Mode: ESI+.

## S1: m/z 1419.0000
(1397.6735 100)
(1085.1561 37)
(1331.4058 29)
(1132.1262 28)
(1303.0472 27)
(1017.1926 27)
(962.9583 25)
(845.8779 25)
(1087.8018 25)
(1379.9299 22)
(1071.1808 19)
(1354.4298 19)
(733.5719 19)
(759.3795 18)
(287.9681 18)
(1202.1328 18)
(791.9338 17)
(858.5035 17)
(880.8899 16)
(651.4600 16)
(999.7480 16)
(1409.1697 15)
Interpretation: Best ion formula, uncertain: C77H146NO17P2+. Some main peaks are unassigned, so the spectrum may be mixed. Elutes at 3974 s.

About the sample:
Species: Homo sapiens
Acquired on: LTQ Orbitrap Velos
Material: primary human airway epithelial cells
Method: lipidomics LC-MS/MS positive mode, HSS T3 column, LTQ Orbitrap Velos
Time: 36 h
Treatment: icMERS-CoV infection
Dataset: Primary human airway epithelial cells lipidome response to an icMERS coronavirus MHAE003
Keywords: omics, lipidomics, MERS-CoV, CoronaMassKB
